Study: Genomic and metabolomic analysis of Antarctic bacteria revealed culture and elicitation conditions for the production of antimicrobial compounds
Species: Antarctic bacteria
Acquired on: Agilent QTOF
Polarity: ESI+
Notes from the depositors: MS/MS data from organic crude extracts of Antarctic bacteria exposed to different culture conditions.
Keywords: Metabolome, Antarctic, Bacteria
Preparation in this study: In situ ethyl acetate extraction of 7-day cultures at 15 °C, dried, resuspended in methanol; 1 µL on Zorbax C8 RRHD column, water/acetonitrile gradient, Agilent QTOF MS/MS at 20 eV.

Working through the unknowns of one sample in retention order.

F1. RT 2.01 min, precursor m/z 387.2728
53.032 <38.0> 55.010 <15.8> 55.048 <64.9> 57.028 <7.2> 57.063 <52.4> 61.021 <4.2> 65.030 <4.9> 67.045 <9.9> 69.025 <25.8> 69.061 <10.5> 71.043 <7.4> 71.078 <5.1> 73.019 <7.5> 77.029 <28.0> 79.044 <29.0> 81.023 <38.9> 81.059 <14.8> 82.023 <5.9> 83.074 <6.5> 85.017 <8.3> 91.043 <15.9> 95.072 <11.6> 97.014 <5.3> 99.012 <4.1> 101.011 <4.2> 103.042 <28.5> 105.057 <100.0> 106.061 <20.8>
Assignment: Ion formula probably C21H39O6+. This ion alone may not settle the call. Some main peaks are unassigned, so the spectrum may be mixed.

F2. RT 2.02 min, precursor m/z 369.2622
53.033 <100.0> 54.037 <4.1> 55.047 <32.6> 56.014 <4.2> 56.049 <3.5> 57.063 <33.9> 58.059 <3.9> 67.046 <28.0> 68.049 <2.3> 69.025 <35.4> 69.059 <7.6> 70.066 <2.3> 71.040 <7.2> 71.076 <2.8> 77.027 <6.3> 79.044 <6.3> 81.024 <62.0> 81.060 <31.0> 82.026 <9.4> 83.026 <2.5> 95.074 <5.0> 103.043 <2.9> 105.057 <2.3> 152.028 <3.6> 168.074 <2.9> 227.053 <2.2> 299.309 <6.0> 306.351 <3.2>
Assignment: The ion is C21H37O5+. This scan alone may not settle the call. Some main peaks are unassigned, so the spectrum may be mixed.

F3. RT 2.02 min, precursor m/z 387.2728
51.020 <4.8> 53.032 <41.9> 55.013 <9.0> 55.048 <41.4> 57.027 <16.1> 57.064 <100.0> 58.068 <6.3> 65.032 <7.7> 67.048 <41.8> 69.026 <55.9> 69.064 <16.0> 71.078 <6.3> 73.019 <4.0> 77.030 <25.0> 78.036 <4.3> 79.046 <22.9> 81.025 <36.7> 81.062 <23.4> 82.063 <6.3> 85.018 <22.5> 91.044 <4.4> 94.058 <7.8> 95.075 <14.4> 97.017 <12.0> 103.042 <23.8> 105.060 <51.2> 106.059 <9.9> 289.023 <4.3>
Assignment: Ion formula probably C21H39O6+. This ion alone may not settle the call. Some main peaks are unassigned, so the spectrum may be mixed.
